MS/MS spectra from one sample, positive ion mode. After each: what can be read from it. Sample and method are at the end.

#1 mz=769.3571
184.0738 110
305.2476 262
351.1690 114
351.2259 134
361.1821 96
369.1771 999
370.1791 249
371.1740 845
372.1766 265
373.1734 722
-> No formula scored well. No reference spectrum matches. RT 1973 s.

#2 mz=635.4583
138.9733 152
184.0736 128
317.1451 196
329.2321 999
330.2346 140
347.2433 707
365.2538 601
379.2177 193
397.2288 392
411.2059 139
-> No formula scored well. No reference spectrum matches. RT 1974 s.

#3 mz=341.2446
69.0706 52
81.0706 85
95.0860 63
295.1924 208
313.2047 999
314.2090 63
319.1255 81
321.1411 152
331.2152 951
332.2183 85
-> Tentative composition C21H34NaO2+. Another ion of the same compound would help confirm this. Much of the strong signal is not assigned to this ion. RT 1977 s.

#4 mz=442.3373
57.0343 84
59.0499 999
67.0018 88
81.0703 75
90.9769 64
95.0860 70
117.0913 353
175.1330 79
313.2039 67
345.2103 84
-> [M+NH4]+ of C21H44O8; probably PPG (7), CC(O)COC(C)COC(C)COC(C)COC(C)COC(C)COC(C)CO or a near isomer. RT 1981 s.
Peak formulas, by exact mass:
  175.1330 C9H19O3+
  117.0913 C6H13O2+
  95.0860 C7H11+
  81.0703 C6H9+
  67.0018 H3O4+
  59.0499 C3H7O+
  57.0343 C3H5O+
Candidates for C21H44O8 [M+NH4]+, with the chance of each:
  PPG (7), CC(O)COC(C)COC(C)COC(C)COC(C)COC(C)COC(C)CO: 33%
  CC(O)COCC(C)OCC(C)OCC(C)OCC(C)OCC(C)OCC(C)O: 6%
  other: 61%

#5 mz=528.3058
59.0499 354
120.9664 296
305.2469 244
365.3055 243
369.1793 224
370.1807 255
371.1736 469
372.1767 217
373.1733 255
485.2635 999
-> Likely the lipid LPE 20:2 (C25H48NO7P, [M+Na]+). This scan alone may not settle the call. RT 1982 s.
Peak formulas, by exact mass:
  485.2635 C23H43NaO7P+ loss of C2H5N
  365.3055 C23H41O3+
  305.2469 C18H34NaO2+
  59.0499 C3H7O+

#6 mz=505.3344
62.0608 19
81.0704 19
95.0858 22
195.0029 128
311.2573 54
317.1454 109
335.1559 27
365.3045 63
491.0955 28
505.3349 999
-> Tentative composition C24H50NaO9+. Another ion of the same compound would help confirm this. RT 1984 s.

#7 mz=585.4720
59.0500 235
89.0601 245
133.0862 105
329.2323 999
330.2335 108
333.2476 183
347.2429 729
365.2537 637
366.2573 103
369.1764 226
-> Candidate ion formulas, none certain: C34H65O7+ (score 0.74, explains 54%). If right, neutral C34H64O7, [M+H]+. Assuming C34H65O7+: peaks explained: 365.2537 C18H37O7+, 347.2429 C18H35O6+, 329.2323 C18H33O5+, 59.0500 C3H7O+. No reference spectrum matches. RT 1989 s.

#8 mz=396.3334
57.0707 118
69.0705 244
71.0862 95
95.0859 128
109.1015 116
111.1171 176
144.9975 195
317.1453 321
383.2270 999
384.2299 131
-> Small ions: 111.1171 C8H15+, 109.1015 C8H13+, 95.0859 C7H11+, 71.0862 C5H11+, 69.0705 C5H9+. No formula scored well. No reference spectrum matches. RT 1997 s.

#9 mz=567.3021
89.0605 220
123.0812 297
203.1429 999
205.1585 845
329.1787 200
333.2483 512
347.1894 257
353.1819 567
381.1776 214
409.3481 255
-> Small ions: 123.0812 C8H11O+, 89.0605 C4H9O2+. Commonly read as 89.0605 (polyethylene glycol unit), though other structures fit. No formula scored well. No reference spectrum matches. RT 1999 s.

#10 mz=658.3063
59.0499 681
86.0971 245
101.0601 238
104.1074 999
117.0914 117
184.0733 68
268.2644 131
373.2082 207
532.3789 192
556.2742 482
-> Small ions: 117.0914 C6H13O2+, 104.1074 C5H14NO+, 101.0601 C5H9O2+, 86.0971 C5H12N+. Commonly read as 104.1074 (choline), though other structures fit. No formula scored well. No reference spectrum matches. RT 2004 s.

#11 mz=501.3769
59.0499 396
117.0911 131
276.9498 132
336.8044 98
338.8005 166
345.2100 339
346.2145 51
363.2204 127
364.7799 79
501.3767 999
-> Small ions: 117.0911 C6H13O2+. No formula scored well. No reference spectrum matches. RT 2009 s.

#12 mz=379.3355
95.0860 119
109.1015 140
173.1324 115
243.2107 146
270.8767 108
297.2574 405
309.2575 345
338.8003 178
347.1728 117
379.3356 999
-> Tentative composition C28H43+. Another ion of the same compound would help confirm this. RT 2024 s.
Peak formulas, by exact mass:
  379.3356 precursor
  309.2575 C23H33+ loss of C5H10
  243.2107 C18H27+
  173.1324 C13H17+
  109.1015 C8H13+
  95.0860 C7H11+

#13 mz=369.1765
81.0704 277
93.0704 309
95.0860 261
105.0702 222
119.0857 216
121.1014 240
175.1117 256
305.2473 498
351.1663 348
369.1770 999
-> Losses from the precursor: H2O to 351.1663. Small ions: 121.1014 C9H13+, 119.0857 C9H11+, 105.0702 C8H9+, 95.0860 C7H11+, 93.0704 C7H9+, 81.0704 C6H9+. No formula scored well. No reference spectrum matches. RT 2026 s.

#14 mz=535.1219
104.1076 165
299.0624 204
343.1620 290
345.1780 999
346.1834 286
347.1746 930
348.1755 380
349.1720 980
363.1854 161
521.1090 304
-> Small ions: 104.1076 C5H14NO+. Commonly read as 104.1076 (choline), though other structures fit. No formula scored well. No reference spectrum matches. RT 2030 s.

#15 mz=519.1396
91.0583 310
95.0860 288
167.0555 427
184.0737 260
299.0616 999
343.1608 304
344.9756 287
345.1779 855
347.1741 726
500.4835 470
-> Reads as metal adduct ion. This scan alone may not settle the call. RT 2031 s.

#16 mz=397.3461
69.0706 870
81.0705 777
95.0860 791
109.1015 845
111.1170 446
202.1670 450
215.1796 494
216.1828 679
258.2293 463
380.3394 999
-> Likely formula C28H44O ([M+H]+, ion C28H45O+). RT 2033 s.
Peak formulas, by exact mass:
  215.1796 C16H23+
  111.1170 C8H15+
  109.1015 C8H13+
  95.0860 C7H11+
  81.0705 C6H9+
  69.0706 C5H9+

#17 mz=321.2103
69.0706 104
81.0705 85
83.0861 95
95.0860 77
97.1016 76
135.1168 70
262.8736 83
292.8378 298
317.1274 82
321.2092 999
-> Small ions: 135.1168 C10H15+, 97.1016 C7H13+, 95.0860 C7H11+, 83.0861 C6H11+, 81.0705 C6H9+, 69.0706 C5H9+. No formula scored well. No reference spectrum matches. RT 2034 s.

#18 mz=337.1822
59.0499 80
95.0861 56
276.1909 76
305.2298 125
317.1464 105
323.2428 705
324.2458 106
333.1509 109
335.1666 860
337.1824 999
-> Small ions: 95.0861 C7H11+. No formula scored well. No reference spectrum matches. RT 2034 s.

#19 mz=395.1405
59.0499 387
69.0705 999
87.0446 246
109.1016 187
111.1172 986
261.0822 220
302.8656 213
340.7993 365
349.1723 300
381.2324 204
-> Candidate ion formulas, none certain: C23H24O4P+ (score 0.54, explains 51%). If right, neutral C23H23O4P, [M+H]+. Assuming C23H24O4P+: fragment formulas: 111.1172 C8H15+, 109.1016 C8H13+, 69.0705 C5H9+, 59.0499 C3H7O+. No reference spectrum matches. RT 2036 s.

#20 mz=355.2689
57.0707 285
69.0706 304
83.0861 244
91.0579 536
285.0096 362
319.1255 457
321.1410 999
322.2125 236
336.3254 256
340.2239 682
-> Small ions: 83.0861 C6H11+, 69.0706 C5H9+. No formula scored well. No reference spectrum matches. RT 2043 s.

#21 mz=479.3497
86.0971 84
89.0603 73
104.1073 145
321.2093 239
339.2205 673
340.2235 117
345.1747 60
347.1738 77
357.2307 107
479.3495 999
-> Small ions: 104.1073 C5H14NO+, 89.0603 C4H9O2+, 86.0971 C5H12N+. Commonly read as 104.1073 (choline), though other structures fit. No formula scored well. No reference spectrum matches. RT 2046 s.

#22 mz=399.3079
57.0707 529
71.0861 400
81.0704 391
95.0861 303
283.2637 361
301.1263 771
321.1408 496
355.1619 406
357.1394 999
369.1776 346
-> Small ions: 95.0861 C7H11+, 81.0704 C6H9+, 71.0861 C5H11+. No formula scored well. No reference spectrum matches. RT 2049 s.

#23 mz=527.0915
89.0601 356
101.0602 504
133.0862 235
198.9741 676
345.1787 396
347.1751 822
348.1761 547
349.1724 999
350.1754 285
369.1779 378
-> Small ions: 133.0862 C6H13O3+, 101.0602 C5H9O2+, 89.0601 C4H9O2+. Commonly read as 133.0862 (polyethylene glycol unit), 89.0601 (polyethylene glycol unit), though other structures fit. No formula scored well. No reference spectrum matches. RT 2049 s.

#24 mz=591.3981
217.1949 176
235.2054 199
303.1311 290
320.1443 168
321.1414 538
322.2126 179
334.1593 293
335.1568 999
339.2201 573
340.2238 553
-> No formula scored well. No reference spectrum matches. RT 2049 s.

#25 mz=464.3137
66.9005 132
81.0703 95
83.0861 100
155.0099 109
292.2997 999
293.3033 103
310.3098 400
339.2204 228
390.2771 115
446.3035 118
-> Likely the lipid LPE O-18:2 (C23H46NO6P, [M+H]+). RT 2050 s.
Peak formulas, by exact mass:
  446.3035 C23H45NO5P+ loss of H2O
  390.2771 C20H41NO4P+ loss of C3H6O2
  292.2997 C20H38N+
  155.0099 C3H8O5P+
  83.0861 C6H11+
  81.0703 C6H9+

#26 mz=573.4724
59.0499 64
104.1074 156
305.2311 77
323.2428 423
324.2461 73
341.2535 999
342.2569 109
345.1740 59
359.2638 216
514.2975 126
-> Small ions: 104.1074 C5H14NO+, 59.0499 C3H7O+. Commonly read as 104.1074 (choline), though other structures fit. No formula scored well. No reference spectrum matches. RT 2052 s.

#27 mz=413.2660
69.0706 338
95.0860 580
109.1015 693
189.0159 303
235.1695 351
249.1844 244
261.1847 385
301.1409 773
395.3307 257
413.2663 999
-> Small ions: 109.1015 C8H13+, 95.0860 C7H11+, 69.0706 C5H9+. No formula scored well. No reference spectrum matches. RT 2059 s.

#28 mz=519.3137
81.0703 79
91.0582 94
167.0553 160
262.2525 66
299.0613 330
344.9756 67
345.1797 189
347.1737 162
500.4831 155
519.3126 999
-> Reads as siloxane background ion. This scan alone may not settle the call. RT 2072 s.

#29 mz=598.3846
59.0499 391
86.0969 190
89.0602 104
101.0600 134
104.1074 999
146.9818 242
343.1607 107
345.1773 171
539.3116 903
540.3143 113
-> A weak lead: LPC 22:2, C30H58NO7P, [M+Na]+. RT 2072 s.
Peak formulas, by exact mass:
  539.3116 C27H49NaO7P+ loss of C3H9N
  146.9818 C2H5NaO4P+
  104.1074 C5H14NO+
  101.0600 C5H9O2+
  86.0969 C5H12N+
  59.0499 C3H7O+

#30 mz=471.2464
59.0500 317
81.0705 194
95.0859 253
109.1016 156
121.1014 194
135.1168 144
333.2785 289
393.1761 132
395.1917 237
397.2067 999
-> Small ions: 135.1168 C10H15+, 121.1014 C9H13+, 109.1016 C8H13+, 95.0859 C7H11+, 81.0705 C6H9+. No formula scored well. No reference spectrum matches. RT 2073 s.

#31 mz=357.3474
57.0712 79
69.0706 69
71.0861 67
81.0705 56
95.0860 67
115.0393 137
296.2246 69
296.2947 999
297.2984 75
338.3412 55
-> Tentative composition C21H45N2O2+. RT 2075 s.
Peak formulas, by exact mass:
  296.2947 C19H38NO+ loss of C2H7NO
  95.0860 C7H11+
  81.0705 C6H9+
  71.0861 C5H11+
  69.0706 C5H9+
Candidates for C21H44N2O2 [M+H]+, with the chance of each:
  3-(hexadecanoylamino)-N,N-dimethylpropan-1-amine oxide, CCCCCCCCCCCCCCCC(=O)NCCC[N+](C)(C)[O-]: 25%
  other: 75%

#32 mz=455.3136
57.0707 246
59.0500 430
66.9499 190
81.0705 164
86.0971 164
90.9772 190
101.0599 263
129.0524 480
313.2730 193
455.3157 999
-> Small ions: 101.0599 C5H9O2+, 86.0971 C5H12N+, 81.0705 C6H9+. No formula scored well. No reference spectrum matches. RT 2080 s.

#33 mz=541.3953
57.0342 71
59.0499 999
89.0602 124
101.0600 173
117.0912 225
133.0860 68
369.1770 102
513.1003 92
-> [M+H]+ of C27H56O10; probably PPG (9), CC(O)COC(C)COC(C)COC(C)COC(C)COC(C)COC(C)COC(C)COC(C)CO or a near isomer. RT 2085 s.
Peak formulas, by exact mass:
  133.0860 C6H13O3+
  117.0912 C6H13O2+
  101.0600 C5H9O2+
  89.0602 C4H9O2+
  59.0499 C3H7O+
  57.0342 C3H5O+
Candidates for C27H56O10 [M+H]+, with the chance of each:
  PPG (9), CC(O)COC(C)COC(C)COC(C)COC(C)COC(C)COC(C)COC(C)COC(C)CO: 36%
  other: 64%

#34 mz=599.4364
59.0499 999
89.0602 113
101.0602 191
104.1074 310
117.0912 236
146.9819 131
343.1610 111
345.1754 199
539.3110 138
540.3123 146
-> Tentatively CC(O)COC(C)COC(C)COC(C)COC(C)COCC(C)OCC(C)OCC(C)OCC(C)OCC(C)O or a related isomer (C30H62O11, [M+H]+). RT 2086 s.
Peak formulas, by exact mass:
  345.1754 C13H29O10+
  343.1610 C13H27O10+
  117.0912 C6H13O2+
  101.0602 C5H9O2+
  89.0602 C4H9O2+
  59.0499 C3H7O+
Candidates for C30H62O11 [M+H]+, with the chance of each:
  PPG (10), CC(O)COC(C)COC(C)COC(C)COC(C)COC(C)COC(C)COC(C)COC(C)COC(C)CO: 30%
  CC(O)COC(C)COC(C)COC(C)COC(C)COCC(C)OCC(C)OCC(C)OCC(C)OCC(C)O: 9%
  other: 61%

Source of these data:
Organism or sample type: Bathymodiolus azoricus
MS platform: Q Exactive
Preparation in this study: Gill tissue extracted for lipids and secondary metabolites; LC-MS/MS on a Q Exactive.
Material: gill tissue
Study: Bathymodiolus comp
